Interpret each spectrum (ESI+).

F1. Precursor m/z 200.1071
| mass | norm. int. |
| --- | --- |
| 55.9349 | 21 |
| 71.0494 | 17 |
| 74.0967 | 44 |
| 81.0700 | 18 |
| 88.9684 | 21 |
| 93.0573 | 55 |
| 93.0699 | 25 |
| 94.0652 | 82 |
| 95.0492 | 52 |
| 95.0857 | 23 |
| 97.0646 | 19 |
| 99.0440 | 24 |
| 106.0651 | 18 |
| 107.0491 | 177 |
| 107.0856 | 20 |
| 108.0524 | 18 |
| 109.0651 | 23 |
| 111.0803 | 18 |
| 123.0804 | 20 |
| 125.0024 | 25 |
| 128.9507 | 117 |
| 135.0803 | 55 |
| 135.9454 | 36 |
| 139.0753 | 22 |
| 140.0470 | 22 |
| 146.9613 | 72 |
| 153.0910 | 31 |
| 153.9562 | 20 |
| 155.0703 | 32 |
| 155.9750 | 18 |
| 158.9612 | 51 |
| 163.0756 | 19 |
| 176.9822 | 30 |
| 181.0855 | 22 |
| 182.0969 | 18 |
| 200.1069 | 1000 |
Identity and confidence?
Likely formula C13H13NO ([M+H]+, ion C13H14NO+). Elutes at 70 s.

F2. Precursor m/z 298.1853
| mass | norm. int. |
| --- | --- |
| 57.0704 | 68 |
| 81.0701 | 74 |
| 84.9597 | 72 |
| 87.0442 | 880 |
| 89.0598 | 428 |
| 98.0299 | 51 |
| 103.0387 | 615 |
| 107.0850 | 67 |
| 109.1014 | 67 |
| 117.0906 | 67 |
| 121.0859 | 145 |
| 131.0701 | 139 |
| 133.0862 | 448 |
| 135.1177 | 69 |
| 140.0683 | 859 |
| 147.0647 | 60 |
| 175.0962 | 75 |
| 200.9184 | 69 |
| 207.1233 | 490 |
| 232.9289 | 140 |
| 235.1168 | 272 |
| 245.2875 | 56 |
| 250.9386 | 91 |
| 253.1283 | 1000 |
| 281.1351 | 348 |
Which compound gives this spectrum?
Composition C12H28NO7+; not identified further. A better scan would help confirm this. Elutes at 71 s.
Peak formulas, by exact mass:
  57.0704 C4H9+
  81.0701 C6H9+
  87.0442 C4H7O2+
  89.0598 C4H9O2+
  103.0387 C4H7O3+
  107.0850 C8H11+
  109.1014 C8H13+
  117.0906 C6H13O2+
  121.0859 C5H13O3+
  131.0701 C6H11O3+
  133.0862 C6H13O3+
  135.1177 C10H15+
  147.0647 C6H11O4+
  207.1233 C9H19O5+ loss of C3H9NO2
  235.1168 C10H19O6+ loss of C2H9NO
  253.1283 C10H21O7+ loss of C2H7N

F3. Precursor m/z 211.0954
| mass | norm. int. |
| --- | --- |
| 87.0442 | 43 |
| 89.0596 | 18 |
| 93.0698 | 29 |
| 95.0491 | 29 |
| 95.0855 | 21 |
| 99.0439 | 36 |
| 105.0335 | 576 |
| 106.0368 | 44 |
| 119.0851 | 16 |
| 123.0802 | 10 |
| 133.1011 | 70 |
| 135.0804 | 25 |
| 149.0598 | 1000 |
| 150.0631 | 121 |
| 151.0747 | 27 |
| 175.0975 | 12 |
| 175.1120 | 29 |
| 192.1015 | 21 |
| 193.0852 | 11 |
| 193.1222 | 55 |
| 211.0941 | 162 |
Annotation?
[M+H]+ of C11H14O4; a weak lead is 2-(2-Hydroxyethoxy)ethyl benzoate, O=C(OCCOCCO)c1ccccc1 or something close to it. Elutes at 71 s.
Structure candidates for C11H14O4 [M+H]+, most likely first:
  2-(2-Hydroxyethoxy)ethyl benzoate, O=C(OCCOCCO)c1ccccc1 44%
  other 56%
Peak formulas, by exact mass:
  87.0442 C4H7O2+
  105.0335 C7H5O+
  133.1011 C10H13+ loss of CH2O4
  149.0598 C9H9O2+ loss of C2H6O2
  211.0941 C11H15O4+ (precursor)

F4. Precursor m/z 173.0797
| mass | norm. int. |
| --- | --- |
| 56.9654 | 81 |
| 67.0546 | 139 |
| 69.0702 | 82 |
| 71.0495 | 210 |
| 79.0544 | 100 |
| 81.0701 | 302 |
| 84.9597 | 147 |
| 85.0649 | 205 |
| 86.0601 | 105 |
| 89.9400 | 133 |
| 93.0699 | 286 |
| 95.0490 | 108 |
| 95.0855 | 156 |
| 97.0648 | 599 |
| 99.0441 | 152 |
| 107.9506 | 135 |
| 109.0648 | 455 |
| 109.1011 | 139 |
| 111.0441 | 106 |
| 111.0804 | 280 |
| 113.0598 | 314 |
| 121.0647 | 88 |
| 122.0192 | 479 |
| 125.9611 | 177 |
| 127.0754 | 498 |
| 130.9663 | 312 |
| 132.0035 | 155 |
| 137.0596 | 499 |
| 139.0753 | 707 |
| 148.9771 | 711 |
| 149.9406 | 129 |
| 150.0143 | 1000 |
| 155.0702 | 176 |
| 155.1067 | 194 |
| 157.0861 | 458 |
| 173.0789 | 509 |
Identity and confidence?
Neutral losses: 2 H2O to 137.0596, CH2O2 to 127.0754, C2H4O2 to 113.0598, CH2O2 + H2O to 109.0648. Fragments with one fitting formula: 95.0855 C7H11+, 93.0699 C7H9+, 81.0701 C6H9+, 79.0544 C6H7+, 71.0495 C4H7O+, 69.0702 C5H9+, 67.0546 C5H7+. No confident formula. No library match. Elutes at 71 s.

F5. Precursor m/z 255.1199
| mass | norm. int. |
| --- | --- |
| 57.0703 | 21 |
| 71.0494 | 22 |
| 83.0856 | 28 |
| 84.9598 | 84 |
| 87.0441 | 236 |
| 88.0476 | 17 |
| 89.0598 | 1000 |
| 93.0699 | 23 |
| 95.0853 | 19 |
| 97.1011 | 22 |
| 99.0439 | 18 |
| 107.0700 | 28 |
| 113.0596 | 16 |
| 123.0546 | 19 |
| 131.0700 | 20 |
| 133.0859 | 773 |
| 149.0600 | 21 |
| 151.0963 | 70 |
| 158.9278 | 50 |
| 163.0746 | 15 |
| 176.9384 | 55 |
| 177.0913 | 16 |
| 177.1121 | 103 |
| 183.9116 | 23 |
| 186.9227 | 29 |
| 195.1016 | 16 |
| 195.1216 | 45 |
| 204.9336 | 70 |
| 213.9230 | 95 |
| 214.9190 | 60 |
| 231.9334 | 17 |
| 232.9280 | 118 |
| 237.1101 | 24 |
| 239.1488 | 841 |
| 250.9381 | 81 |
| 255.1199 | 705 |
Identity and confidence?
Likely formula C11H20O5 ([M+Na]+, ion C11H20NaO5+). A better scan would help confirm this. Elutes at 72 s.
Peak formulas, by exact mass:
  87.0441 C4H7O2+
  89.0598 C4H9O2+
  133.0859 C6H13O3+
  151.0963 C6H15O4+
  177.1121 C8H17O4+ loss of C3H3NaO
  195.1216 C8H19O5+ loss of C3HNa
  255.1199 C11H20NaO5+ (precursor)

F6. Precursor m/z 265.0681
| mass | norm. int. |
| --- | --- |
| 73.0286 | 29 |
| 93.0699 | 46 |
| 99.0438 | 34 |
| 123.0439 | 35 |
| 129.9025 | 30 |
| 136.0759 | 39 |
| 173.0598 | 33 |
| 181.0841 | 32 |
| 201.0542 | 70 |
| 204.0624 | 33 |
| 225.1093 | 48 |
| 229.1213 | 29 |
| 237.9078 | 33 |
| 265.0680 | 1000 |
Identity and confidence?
Tentative composition C11H14NaO6+. A better scan would help confirm this. Elutes at 73 s.

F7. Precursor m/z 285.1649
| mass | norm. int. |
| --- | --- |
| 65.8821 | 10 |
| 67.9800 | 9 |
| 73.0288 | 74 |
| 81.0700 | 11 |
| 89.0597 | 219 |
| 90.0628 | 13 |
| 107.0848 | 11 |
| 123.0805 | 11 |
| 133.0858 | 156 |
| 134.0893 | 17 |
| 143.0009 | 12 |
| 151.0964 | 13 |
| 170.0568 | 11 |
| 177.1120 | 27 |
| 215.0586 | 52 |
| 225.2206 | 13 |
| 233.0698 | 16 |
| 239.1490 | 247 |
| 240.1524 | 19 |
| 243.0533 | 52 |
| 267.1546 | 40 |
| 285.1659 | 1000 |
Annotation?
Neutral losses: H2O to 267.1546. Candidate ion formulas, none certain: C10H25N2O7+ 0.69. Top candidate: [M+H]+ of C10H24N2O7. Under C10H25N2O7+: peaks explained: 267.1546 C10H23N2O6+, 177.1120 C8H17O4+, 151.0964 C6H15O4+, 133.0858 C6H13O3+, 123.0805 C8H11O+, 107.0848 C8H11+, 89.0597 C4H9O2+, 81.0700 C6H9+, 73.0288 C3H5O2+. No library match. Elutes at 73 s.

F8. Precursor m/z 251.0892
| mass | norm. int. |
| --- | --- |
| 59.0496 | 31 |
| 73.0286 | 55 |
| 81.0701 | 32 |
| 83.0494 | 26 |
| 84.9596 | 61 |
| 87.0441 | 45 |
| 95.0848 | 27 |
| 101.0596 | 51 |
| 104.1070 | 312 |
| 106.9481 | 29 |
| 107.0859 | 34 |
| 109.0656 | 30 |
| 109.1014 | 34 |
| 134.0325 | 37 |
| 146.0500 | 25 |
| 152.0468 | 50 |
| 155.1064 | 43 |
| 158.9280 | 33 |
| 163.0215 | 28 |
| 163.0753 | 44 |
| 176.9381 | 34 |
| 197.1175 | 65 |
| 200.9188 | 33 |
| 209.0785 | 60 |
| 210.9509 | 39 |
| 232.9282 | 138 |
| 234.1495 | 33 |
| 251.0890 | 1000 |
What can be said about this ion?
Tentative composition C11H16NaO5+. A better scan would help confirm this. Elutes at 74 s.

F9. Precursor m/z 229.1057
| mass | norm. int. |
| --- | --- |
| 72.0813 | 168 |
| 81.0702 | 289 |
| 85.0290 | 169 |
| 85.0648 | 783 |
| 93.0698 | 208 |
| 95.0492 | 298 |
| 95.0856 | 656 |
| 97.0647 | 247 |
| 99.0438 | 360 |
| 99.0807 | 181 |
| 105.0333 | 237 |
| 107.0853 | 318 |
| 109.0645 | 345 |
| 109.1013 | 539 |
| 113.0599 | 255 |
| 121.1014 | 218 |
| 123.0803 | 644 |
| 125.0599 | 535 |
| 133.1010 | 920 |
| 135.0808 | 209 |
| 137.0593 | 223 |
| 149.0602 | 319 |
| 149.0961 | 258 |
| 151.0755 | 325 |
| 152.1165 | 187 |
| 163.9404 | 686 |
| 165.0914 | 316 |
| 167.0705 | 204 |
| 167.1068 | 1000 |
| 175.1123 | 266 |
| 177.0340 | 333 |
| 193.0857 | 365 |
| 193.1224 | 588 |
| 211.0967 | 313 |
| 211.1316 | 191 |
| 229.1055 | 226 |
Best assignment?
Likely formula C11H16O5 ([M+H]+, ion C11H17O5+). A better scan would help confirm this. Elutes at 74 s.
Peak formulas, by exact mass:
  81.0702 C6H9+
  85.0290 C4H5O2+
  85.0648 C5H9O+
  93.0698 C7H9+
  95.0492 C6H7O+
  95.0856 C7H11+
  97.0647 C6H9O+
  99.0438 C5H7O2+
  99.0807 C6H11O+
  105.0333 C7H5O+
  107.0853 C8H11+
  109.0645 C7H9O+
  109.1013 C8H13+
  113.0599 C6H9O2+
  121.1014 C9H13+
  123.0803 C8H11O+
  125.0599 C7H9O2+
  133.1010 C10H13+ loss of CH4O5
  135.0808 C9H11O+ loss of C2H6O4
  137.0593 C8H9O2+ loss of C3H8O3
  149.0602 C9H9O2+ loss of C2H8O3
  149.0961 C10H13O+ loss of CH4O4
  151.0755 C9H11O2+ loss of C2H6O3
  165.0914 C10H13O2+ loss of CH2O2 + H2O
  167.0705 C9H11O3+ loss of C2H6O2
  167.1068 C10H15O2+ loss of CH2O3
  193.0857 C11H13O3+ loss of 2 H2O
  211.0967 C11H15O4+ loss of H2O
  229.1055 C11H17O5+ (precursor)

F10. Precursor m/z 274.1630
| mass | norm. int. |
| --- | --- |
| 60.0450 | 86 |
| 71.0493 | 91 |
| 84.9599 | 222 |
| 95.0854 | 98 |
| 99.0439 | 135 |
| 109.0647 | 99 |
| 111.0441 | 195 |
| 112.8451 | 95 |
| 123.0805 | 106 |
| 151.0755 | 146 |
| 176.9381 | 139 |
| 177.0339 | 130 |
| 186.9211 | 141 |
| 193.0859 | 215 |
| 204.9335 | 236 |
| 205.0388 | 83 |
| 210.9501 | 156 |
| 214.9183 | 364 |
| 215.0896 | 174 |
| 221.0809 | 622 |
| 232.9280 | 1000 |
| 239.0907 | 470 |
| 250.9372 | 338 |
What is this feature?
Tentative composition C13H24NO5+. Some main peaks are unassigned, so the spectrum may be mixed. Elutes at 74 s.

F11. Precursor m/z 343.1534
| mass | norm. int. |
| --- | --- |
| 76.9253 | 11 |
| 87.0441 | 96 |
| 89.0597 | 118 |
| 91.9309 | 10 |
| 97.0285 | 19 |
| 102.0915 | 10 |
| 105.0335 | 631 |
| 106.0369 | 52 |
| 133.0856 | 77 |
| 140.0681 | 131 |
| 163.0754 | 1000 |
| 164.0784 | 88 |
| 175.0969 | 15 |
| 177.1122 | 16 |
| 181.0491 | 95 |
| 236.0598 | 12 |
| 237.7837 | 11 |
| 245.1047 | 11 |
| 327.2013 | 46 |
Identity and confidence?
[M+H]+ of C20H22O5; best candidate, uncertain: Di(propylene glycol) dibenzoate, CC(COCC(C)OC(=O)c1ccccc1)OC(=O)c1ccccc1. Elutes at 74 s.
Structure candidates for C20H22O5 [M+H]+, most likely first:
  Di(propylene glycol) dibenzoate, CC(COCC(C)OC(=O)c1ccccc1)OC(=O)c1ccccc1 59%
  2-(2-benzoyloxypropoxy)propyl benzoate, CC(COC(=O)c1ccccc1)OCC(C)OC(=O)c1ccccc1 11%
  3-(3-benzoyloxypropoxy)propyl benzoate, O=C(OCCCOCCCOC(=O)c1ccccc1)c1ccccc1 10%
  2-(1-benzoyloxypropan-2-yloxy)propyl benzoate, CC(COC(=O)c1ccccc1)OC(C)COC(=O)c1ccccc1 9%
  other 11%
Peak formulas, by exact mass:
  87.0441 C4H7O2+
  105.0335 C7H5O+
  163.0754 C10H11O2+
  181.0491 C9H9O4+

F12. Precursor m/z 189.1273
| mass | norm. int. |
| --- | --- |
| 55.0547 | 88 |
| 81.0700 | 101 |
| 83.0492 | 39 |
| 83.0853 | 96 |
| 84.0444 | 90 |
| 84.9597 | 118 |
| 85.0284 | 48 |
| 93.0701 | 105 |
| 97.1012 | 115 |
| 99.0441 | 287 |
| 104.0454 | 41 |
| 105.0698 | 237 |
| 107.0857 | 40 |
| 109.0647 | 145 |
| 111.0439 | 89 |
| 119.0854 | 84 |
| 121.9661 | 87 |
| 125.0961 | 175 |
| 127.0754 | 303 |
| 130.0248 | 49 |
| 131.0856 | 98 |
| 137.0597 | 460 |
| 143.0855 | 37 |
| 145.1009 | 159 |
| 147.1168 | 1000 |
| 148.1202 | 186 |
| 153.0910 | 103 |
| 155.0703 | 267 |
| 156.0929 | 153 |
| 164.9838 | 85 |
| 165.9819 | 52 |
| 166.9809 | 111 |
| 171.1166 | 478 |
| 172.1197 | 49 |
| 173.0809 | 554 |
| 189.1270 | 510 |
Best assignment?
Tentative composition C13H17O+. Elutes at 75 s.
Peak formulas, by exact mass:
  55.0547 C4H7+
  81.0700 C6H9+
  83.0853 C6H11+
  93.0701 C7H9+ loss of C6H8O
  97.1012 C7H13+ loss of C6H4O
  105.0698 C8H9+ loss of C5H8O
  107.0857 C8H11+ loss of C5H6O
  109.0647 C7H9O+ loss of C6H8
  119.0854 C9H11+ loss of C4H6O
  125.0961 C8H13O+ loss of C5H4
  131.0856 C10H11+ loss of C3H6O
  145.1009 C11H13+ loss of C2H4O
  147.1168 C11H15+ loss of C2H2O
  156.0929 C12H12+•
  171.1166 C13H15+ loss of H2O
  189.1270 C13H17O+ (precursor)

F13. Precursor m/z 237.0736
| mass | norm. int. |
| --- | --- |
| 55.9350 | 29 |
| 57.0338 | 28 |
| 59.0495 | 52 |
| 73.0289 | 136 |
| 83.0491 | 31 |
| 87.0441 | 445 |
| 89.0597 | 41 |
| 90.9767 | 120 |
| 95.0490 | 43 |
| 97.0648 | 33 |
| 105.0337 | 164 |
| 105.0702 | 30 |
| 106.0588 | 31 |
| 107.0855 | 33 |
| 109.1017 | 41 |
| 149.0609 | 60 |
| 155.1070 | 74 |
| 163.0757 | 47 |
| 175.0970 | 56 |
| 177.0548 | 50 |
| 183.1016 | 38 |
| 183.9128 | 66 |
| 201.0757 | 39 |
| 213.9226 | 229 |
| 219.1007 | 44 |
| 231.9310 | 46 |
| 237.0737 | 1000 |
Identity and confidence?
Likely formula C10H14O5 ([M+Na]+, ion C10H14NaO5+). A better scan would help confirm this. Elutes at 77 s.
Peak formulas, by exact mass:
  57.0338 C3H5O+
  59.0495 C3H7O+
  73.0289 C3H5O2+
  83.0491 C5H7O+
  87.0441 C4H7O2+
  89.0597 C4H9O2+
  95.0490 C6H7O+
  97.0648 C6H9O+
  105.0337 C7H5O+
  105.0702 C8H9+
  107.0855 C8H11+
  109.1017 C8H13+
  163.0757 C10H11O2+ loss of H3NaO3
  177.0548 C10H9O3+ loss of H5NaO2
  201.0757 C9H13O5+ loss of CHNa
  237.0737 C10H14NaO5+ (precursor)

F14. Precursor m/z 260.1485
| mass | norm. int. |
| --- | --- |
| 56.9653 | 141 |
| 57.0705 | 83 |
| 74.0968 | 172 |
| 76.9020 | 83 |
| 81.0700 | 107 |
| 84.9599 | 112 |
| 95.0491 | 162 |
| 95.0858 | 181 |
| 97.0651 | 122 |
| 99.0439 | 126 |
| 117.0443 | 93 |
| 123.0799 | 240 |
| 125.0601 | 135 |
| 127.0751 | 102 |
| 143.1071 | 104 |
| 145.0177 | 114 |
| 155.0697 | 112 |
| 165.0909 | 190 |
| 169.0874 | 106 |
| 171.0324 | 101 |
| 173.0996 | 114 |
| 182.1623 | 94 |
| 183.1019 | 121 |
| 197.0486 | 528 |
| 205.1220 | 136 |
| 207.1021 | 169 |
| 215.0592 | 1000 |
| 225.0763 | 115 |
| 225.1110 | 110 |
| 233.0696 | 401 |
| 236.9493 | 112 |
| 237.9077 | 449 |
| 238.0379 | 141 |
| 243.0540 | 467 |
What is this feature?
Tentative composition C12H22NO5+. A better scan would help confirm this. Some main peaks are unassigned, so the spectrum may be mixed. Elutes at 77 s.

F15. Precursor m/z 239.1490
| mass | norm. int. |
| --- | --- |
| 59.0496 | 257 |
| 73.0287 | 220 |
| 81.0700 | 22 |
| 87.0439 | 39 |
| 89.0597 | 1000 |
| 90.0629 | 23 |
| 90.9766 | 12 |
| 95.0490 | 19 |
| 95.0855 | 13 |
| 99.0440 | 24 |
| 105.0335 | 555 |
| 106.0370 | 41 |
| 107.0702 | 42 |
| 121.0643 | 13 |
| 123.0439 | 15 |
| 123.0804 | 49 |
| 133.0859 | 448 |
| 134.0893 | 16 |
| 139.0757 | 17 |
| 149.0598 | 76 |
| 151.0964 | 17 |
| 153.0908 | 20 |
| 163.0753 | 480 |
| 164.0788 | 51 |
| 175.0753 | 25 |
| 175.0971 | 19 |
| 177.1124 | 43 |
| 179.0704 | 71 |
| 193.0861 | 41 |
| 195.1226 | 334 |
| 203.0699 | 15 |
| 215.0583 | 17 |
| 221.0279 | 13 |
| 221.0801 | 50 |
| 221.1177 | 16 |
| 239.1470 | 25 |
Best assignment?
Likely pentaethylene glycol, OCCOCCOCCOCCOCCO or a close isomer (C10H22O6, [M+H]+). Elutes at 77 s.
Structure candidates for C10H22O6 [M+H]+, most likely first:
  pentaethylene glycol, OCCOCCOCCOCCOCCO 45%
  other 55%
Peak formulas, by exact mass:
  59.0496 C3H7O+
  73.0287 C3H5O2+
  89.0597 C4H9O2+
  105.0335 C7H5O+
  107.0702 C4H11O3+
  123.0804 C8H11O+
  133.0859 C6H13O3+
  177.1124 C8H17O4+ loss of C2H6O2
  195.1226 C8H19O5+ loss of C2H4O
  239.1470 C10H23O6+ (precursor)

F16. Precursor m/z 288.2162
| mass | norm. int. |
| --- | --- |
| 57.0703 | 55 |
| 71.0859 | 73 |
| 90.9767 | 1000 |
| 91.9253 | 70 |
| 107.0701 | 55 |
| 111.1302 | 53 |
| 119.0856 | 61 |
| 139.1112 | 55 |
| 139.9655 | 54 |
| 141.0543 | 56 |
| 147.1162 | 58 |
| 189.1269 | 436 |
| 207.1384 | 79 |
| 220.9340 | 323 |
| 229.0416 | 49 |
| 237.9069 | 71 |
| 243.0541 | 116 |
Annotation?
Tentative composition C15H30NO4+. A better scan would help confirm this. Elutes at 78 s.

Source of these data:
Sample origin: Homo sapiens
Acquired on: Q Exactive
Sample metadata: material: oral cavity swab; extract: ethanol-water (9:1); method: C18 reverse phase, positive ESI, Q Exactive; time: day 1
Keywords: SEED, untargeted metabolomics, fecal
